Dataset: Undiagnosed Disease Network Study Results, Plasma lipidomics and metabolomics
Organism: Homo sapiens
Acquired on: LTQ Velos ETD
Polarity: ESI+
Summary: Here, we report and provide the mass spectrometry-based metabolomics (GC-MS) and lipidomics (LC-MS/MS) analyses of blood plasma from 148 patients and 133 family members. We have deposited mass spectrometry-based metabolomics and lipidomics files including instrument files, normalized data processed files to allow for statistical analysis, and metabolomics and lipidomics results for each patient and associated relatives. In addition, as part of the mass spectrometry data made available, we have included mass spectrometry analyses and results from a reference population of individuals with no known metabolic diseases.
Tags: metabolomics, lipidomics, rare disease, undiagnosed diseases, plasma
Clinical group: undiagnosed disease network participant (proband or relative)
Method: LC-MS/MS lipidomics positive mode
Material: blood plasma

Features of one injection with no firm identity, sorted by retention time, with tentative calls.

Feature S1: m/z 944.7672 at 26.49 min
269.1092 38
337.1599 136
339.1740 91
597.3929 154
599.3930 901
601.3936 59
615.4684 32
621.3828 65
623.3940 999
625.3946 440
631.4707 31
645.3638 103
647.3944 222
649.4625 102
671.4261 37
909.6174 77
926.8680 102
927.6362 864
Main product ions: 339.1740 C25H23O+, 337.1599 C25H21O+. Best ion formula, uncertain: C61H102NO6+. Some main peaks are unassigned, so the spectrum may be mixed.

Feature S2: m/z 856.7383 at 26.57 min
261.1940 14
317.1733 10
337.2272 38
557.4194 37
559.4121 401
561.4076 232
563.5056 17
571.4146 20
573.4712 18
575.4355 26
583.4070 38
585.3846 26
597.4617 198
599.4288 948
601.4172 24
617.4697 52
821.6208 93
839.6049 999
Best ion formula, uncertain: C54H98NO6+. A better scan would help confirm this. Some main peaks are unassigned, so the spectrum may be mixed.

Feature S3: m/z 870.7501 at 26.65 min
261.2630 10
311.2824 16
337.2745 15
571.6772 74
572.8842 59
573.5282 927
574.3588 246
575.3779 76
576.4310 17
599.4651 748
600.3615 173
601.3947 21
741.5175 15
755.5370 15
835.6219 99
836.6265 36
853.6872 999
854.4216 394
The ion is C55H100NO6+. A better scan would help confirm this. Some main peaks are unassigned, so the spectrum may be mixed.

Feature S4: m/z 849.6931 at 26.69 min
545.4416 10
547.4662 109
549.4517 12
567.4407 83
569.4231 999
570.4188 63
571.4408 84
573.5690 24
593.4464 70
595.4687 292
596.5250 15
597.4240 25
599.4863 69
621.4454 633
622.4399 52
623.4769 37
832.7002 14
The ion is C53H94NaO6+. A better scan would help confirm this.

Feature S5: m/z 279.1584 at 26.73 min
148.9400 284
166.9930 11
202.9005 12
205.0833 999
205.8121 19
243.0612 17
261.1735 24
Best ion formula, uncertain: C16H23O4+. Some main peaks are unassigned, so the spectrum may be mixed.

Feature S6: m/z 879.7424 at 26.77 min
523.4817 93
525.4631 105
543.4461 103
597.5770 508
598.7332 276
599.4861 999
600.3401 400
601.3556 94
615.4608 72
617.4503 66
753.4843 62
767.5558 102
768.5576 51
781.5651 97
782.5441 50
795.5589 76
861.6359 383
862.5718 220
The ion is C57H99O6+. A better scan would help confirm this. Some main peaks are unassigned, so the spectrum may be mixed.

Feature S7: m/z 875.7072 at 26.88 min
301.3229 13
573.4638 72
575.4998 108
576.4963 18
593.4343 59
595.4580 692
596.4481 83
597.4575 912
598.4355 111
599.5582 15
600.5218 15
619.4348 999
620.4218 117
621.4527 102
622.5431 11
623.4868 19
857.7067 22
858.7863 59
The ion is C55H96NaO6+. A better scan would help confirm this.

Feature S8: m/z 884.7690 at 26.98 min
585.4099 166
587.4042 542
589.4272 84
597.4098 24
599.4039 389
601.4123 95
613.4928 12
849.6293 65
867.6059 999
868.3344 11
Best ion formula, uncertain: C56H102NO6+. Some main peaks are unassigned, so the spectrum may be mixed.
